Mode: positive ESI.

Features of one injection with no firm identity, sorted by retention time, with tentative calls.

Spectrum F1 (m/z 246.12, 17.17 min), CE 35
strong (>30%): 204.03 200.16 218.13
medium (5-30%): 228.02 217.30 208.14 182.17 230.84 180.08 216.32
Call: Ion formula probably C13H16N3O2+. The call may need more than this one scan.

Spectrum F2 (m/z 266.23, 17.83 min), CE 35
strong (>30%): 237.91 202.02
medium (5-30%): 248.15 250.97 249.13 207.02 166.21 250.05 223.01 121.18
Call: Ion formula probably C13H32NO4+. The call may need more than this one scan.

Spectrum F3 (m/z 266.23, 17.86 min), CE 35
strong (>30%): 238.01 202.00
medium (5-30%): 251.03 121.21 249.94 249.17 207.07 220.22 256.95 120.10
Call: Ion formula probably C13H32NO4+. The call may need more than this one scan.

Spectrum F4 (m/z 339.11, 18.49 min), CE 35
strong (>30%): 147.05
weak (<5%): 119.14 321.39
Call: Ion formula probably C16H19O8+. The call may need more than this one scan.

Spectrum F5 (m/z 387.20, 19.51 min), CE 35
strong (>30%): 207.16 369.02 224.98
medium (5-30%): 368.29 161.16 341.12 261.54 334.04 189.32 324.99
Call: Ion formula probably C19H31O8+. The call may need more than this one scan.

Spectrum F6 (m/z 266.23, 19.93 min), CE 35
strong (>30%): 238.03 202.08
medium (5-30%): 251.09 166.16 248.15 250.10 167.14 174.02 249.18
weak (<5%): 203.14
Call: Ion formula probably C13H32NO4+. The call may need more than this one scan.

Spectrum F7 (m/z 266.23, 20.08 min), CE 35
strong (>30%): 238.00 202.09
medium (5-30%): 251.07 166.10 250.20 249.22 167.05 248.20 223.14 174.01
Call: Ion formula probably C13H32NO4+. The call may need more than this one scan.

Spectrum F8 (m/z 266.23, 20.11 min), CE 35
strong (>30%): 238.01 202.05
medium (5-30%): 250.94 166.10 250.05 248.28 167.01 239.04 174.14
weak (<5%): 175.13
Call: Ion formula probably C13H32NO4+. The call may need more than this one scan.

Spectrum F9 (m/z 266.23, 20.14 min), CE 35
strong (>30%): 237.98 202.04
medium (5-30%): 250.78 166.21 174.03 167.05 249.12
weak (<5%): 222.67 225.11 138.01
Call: Ion formula probably C13H32NO4+. The call may need more than this one scan.

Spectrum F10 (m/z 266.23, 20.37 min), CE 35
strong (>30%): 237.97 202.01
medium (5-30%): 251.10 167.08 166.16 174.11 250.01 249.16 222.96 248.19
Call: Ion formula probably C13H32NO4+. The call may need more than this one scan.

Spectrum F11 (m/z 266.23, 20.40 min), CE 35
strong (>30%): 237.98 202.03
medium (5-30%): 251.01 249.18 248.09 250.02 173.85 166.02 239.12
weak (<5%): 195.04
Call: Ion formula probably C13H32NO4+. The call may need more than this one scan.

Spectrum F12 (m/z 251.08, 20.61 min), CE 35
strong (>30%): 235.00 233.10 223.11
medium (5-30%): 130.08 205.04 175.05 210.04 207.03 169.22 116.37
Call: Ion formula probably C12H15N2O2S+. The call may need more than this one scan.

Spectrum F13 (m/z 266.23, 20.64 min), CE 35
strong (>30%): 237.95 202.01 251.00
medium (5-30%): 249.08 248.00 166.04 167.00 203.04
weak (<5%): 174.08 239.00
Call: Ion formula probably C13H32NO4+. The call may need more than this one scan.

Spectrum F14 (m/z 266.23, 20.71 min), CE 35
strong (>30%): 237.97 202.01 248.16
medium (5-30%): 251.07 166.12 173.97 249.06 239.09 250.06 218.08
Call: Ion formula probably C13H32NO4+. The call may need more than this one scan.

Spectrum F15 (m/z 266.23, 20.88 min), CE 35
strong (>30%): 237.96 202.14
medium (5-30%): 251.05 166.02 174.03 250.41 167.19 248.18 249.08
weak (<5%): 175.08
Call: Ion formula probably C13H32NO4+. The call may need more than this one scan.
